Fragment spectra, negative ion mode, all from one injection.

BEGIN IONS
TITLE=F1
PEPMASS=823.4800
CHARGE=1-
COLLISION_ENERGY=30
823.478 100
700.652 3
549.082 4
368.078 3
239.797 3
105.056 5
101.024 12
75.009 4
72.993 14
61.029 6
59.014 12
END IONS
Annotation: No annotation. RT 8.2 min.

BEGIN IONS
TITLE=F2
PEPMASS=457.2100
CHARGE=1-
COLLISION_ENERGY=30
457.210 47 C23H29N4O6- precursor
412.187 5 C22H26N3O5- (loss of CH3NO)
257.165 3
156.049 3
155.046 100 C6H7N2O3-
128.035 6 C5H6NO3-
124.077 5 C7H10NO-
120.012 7
111.056 4
109.041 12 C5H5N2O-
83.025 6 C3H3N2O-
68.017 6
68.012 4
61.988 4
END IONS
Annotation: Ion formula probably C23H29N4O6-. RT 8.2 min.

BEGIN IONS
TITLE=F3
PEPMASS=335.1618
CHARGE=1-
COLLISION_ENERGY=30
335.163 3 C17H23N2O5- precursor
303.135 26 C16H19N2O4- (loss of CH4O)
260.149 5
259.145 100 C15H19N2O2- (loss of C2H4O3)
231.114 7 C13H15N2O2- (loss of C4H8O3)
216.140 6 C14H18NO- (loss of C3H5NO4)
138.092 4 C8H12NO- (loss of C9H11NO4)
136.077 40 C8H10NO- (loss of C9H13NO4)
135.070 5
134.061 28 C8H8NO-
128.894 3
124.077 45 C7H10NO-
122.061 27 C7H8NO-
63.044 3
END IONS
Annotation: C17H23N2O5-; most likely C17H24N2O5 as [M-H]-. No structure assigned. RT 8.2 min.

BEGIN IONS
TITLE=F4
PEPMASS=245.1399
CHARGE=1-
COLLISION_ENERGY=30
245.139 100 C12H21O5- precursor
228.134 4
227.151 3
227.129 52 C12H19O4- (loss of H2O)
209.119 9 C12H17O3- (loss of 2 H2O)
201.150 6 C11H21O3- (loss of CO2)
183.138 15 C11H19O2- (loss of CH2O3)
165.128 14 C11H17O- (loss of CH4O4)
160.842 8
129.972 3
93.121 3
68.935 4
61.988 3
END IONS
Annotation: [M-H]- of C12H22O5; a weak lead is 5-hydroxydodecanedioic acid, O=C(O)CCCCCCC(O)CCCC(=O)O or something close to it. RT 8.3 min.
Candidates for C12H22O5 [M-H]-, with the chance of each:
- 5-hydroxydodecanedioic acid, O=C(O)CCCCCCC(O)CCCC(=O)O, p=0.20
- 6-hydroxydodecanedioic acid, O=C(O)CCCCCC(O)CCCCC(=O)O, p=0.16
- 4-hydroxydodecanedioic acid, O=C(O)CCCCCCCC(O)CCC(=O)O (in silico), p=0.06
- something else, p=0.58

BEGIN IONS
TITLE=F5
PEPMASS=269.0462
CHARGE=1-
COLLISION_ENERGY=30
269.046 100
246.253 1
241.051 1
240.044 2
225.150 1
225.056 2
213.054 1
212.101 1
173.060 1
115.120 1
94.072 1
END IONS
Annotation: C15H9O5-; most likely C15H10O5 as [M-H]-. No structure assigned. RT 8.4 min.

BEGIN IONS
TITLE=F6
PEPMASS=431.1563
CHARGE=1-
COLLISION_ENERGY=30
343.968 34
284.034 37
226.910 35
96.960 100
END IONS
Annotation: The ion is C19H27O11-. Another ion of the same compound would help confirm this. RT 8.4 min.

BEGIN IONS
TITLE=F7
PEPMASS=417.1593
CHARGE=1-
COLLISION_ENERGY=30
417.159 100 C19H29O8S- precursor
337.202 12 C19H29O5- (loss of SO3)
273.184 1
239.971 1
179.108 8 C11H15O2-
177.092 9 C11H13O2-
164.084 1
162.069 4 C10H10O2-•
157.087 12 C8H13O3-
150.069 6 C9H10O2-•
87.123 1
80.965 35 HO3S-
79.957 13
61.988 2
END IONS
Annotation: C19H29O8S-; most likely C19H30O8S as [M-H]-. No structure assigned. RT 8.4 min.

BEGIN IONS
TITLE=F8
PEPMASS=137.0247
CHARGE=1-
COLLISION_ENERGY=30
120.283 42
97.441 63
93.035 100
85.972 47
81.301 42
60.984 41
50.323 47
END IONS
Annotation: C7H5O3-; most likely C7H6O3 as [M-H]-. No structure assigned. Much of the strong signal is not assigned to this ion. RT 8.5 min.

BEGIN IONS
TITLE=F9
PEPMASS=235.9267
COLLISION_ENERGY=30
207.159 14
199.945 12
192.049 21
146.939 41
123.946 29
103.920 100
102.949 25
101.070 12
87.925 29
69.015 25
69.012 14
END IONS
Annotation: Reads as inorganic or metal-containing ion. RT 8.5 min.

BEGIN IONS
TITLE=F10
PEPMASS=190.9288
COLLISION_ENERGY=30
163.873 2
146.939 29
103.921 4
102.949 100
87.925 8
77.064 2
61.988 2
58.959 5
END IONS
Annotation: Reads as inorganic or metal-containing ion. RT 8.6 min.

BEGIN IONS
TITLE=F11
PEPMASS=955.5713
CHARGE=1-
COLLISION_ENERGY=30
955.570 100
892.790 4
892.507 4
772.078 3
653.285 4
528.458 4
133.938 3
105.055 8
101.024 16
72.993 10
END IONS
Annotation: No confident match or formula. RT 8.6 min.

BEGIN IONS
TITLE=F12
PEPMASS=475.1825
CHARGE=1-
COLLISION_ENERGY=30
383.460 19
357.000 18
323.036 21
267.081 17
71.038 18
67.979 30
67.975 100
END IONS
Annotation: The ion is C21H31O12-. Another ion of the same compound would help confirm this. Much of the strong signal is not assigned to this ion. RT 8.6 min.

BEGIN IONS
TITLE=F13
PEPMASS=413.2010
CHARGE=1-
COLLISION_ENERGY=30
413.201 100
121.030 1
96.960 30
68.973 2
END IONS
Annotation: Candidate ion formulas, none certain: C21H33O6S- (score 0.81, explains 65%). The first would be C21H34O6S as [M-H]-. RT 8.7 min.

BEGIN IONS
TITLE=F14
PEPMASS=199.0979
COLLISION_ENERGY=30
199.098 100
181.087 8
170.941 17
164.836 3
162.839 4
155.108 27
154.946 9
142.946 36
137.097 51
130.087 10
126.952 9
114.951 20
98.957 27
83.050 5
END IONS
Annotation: C10H15O4-; most likely C10H16O4 as [M-H]-. No structure assigned. RT 8.7 min.

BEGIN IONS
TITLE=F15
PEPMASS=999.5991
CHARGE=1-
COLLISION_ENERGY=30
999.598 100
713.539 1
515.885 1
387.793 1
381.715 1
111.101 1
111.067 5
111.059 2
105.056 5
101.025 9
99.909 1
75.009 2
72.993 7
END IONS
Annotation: No annotation. RT 8.8 min.

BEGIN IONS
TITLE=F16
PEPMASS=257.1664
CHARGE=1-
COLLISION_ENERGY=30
257.167 16 C16H21N2O- precursor
242.106 3
228.091 4
213.150 3
195.139 4
138.056 2
134.097 15 C9H12N- (loss of C7H9NO)
124.077 100 C7H10NO- (loss of C9H11N)
123.069 4
109.053 3
108.046 2
98.061 3
97.017 15
96.082 3
END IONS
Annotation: Ion formula probably C16H21N2O-. RT 8.8 min.

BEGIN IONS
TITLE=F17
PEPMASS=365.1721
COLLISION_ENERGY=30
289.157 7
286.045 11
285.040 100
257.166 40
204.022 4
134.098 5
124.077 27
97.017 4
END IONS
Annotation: Ion formula probably C18H25N2O6-. Another ion of the same compound would help confirm this. Much of the strong signal is not assigned to this ion. RT 8.8 min.

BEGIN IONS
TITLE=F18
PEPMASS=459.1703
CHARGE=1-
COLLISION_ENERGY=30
459.170 100 C21H31O9S- precursor
398.172 8
397.223 2
397.169 92 C20H29O6S- (loss of CH2O3)
361.202 8 C21H29O5- (loss of H2O4S)
121.029 3
96.960 56 HO4S-
51.021 5
END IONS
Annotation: C21H31O9S-; most likely C21H32O9S as [M-H]-. No structure assigned. RT 8.8 min.

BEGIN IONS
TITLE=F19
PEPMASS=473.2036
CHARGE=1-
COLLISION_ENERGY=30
473.203 75 C22H33O11- precursor
121.029 100 C7H5O2-
105.055 3
59.014 5 C2H3O2-
END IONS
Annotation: Ion formula probably C22H33O11-. RT 8.8 min.
Candidates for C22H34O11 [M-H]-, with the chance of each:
- O=C(O)c1ccc(C(=O)OCCOCCOCCOCCOCCOCCOCCO)cc1 (in silico), p=0.08
- O=C(O)c1ccccc1C(=O)OCCOCCOCCOCCOCCOCCOCCO (in silico), p=0.03
- O=C(O)c1cccc(C(=O)OCCOCCOCCOCCOCCOCCOCCO)c1 (in silico), p=0.03
- something else, p=0.86

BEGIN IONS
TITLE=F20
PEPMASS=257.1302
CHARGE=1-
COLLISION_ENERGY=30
257.129 100 C15H17N2O2- precursor
242.106 12 C14H14N2O2-•
228.091 8 C13H12N2O2-•
214.124 4 C14H16NO- (loss of HNCO)
195.139 2
161.072 3 C9H9N2O- (loss of C6H8O)
136.076 3 C8H10NO- (loss of C7H7NO)
134.097 6 C9H12N- (loss of C6H5NO2)
134.061 2 C8H8NO- (loss of C7H9NO)
124.077 33 C7H10NO- (loss of C8H7NO)
97.017 5 C4H3NO2-•
95.050 3 C6H7O- (loss of C9H10N2O)
68.052 3
68.048 3
END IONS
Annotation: C15H17N2O2-; most likely C15H18N2O2 as [M-H]-. No structure assigned. RT 8.8 min.

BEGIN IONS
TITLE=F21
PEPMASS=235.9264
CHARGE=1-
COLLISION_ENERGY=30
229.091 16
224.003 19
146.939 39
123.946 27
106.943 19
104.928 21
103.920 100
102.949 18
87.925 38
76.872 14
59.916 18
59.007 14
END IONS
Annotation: Reads as inorganic or metal-containing ion. RT 8.9 min.

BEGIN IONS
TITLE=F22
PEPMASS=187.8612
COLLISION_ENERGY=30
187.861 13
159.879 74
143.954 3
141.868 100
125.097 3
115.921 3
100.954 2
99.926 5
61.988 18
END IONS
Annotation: Reads as inorganic or metal-containing ion. RT 8.9 min.

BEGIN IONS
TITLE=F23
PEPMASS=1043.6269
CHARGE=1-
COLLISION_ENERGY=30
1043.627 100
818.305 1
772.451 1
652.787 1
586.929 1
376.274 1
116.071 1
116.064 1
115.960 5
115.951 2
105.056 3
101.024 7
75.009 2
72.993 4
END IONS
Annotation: Not annotated. RT 8.9 min.

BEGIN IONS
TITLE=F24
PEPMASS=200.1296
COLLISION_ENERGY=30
200.129 31 C10H18NO3- precursor
164.837 6
162.840 6
156.140 5 C9H18NO- (loss of CO2)
156.111 6
131.091 4
130.087 100 C6H12NO2- (loss of C4H6O)
END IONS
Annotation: C10H18NO3-; most likely C10H19NO3 as [M-H]-. No structure assigned. A better scan would help confirm this. RT 8.9 min.
Candidates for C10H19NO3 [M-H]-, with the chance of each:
- C4:0 N-Acyl Leucine, CCCC(=O)NC(CC(C)C)C(=O)O, p=0.24
- N-butyryl-isoleucine, CCCC(=O)NC(C(=O)O)C(C)CC, p=0.04
- something else, p=0.72

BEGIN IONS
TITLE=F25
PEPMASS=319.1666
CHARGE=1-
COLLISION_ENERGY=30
289.156 19 C16H21N2O3- (loss of CH2O)
275.090 11
258.170 6
257.166 100 C16H21N2O- (loss of CH2O3)
257.130 6 C15H17N2O2- (loss of C2H6O2)
164.072 8 C9H10NO2- (loss of C8H13NO2)
138.056 8 C7H8NO2- (loss of C10H15NO2)
134.098 21 C9H12N- (loss of C8H11NO4)
124.077 89 C7H10NO- (loss of C10H13NO3)
123.069 7
123.032 8
120.082 25 C8H10N- (loss of C9H13NO4)
97.017 10
84.045 7 C4H6NO-
END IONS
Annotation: Ion formula probably C17H23N2O4-. RT 8.9 min.

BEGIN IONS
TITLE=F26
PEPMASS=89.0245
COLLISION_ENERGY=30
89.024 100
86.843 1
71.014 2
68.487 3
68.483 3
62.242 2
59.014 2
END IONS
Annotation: The ion is C3H5O3-. RT 9.0 min.

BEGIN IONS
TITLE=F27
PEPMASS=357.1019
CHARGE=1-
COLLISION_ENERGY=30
357.102 100 C16H21O7S- precursor
277.145 2 C16H21O4- (loss of SO3)
243.034 8 C10H11O5S- (loss of C6H10O2)
233.154 6 C15H21O2- (loss of CO5S)
209.771 1
165.942 1
163.076 3 C10H11O2- (loss of C6H10O5S)
103.961 1
99.045 1
80.965 5 HO3S-
79.957 50
END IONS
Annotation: [M-H]- of C16H22O7S; best candidate, uncertain: Cc1c(C)c2c(c(C)c1OS(=O)(=O)O)CCC(C)(CCC(=O)O)O2. RT 9.0 min.
Candidates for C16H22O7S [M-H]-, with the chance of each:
- Cc1c(C)c2c(c(C)c1OS(=O)(=O)O)CCC(C)(CCC(=O)O)O2, p=0.68
- Cc1c(C)c(OS(=O)(=O)O)c(C)c(CCC2(C)CCC(=O)O2)c1O, p=0.09
- something else, p=0.23

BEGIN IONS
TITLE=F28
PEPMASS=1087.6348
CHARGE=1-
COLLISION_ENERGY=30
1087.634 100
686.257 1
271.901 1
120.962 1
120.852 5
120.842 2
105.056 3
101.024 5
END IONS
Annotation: No confident match or formula. RT 9.0 min.

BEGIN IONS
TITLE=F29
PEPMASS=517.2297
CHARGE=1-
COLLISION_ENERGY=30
517.229 74 C24H37O12- precursor
122.033 3
121.030 100 C7H5O2-
59.014 3
END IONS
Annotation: Ion formula probably C24H37O12-. Likely class: Benzene and substituted derivatives. RT 9.0 min.
Candidates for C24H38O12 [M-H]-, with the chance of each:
- O=C(O)c1ccc(C(=O)OCCOCCOCCOCCOCCOCCOCCOCCO)cc1 (in silico), p=0.08
- O=C(O)c1cccc(C(=O)OCCOCCOCCOCCOCCOCCOCCOCCO)c1 (in silico), p=0.03
- O=C(O)OCCOCCOCCOCCOCCOCCOCCOCCOC(=O)c1ccccc1 (in silico), p=0.03
- something else, p=0.86

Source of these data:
MS platform: Thermo Scientific Q Exactive Plus
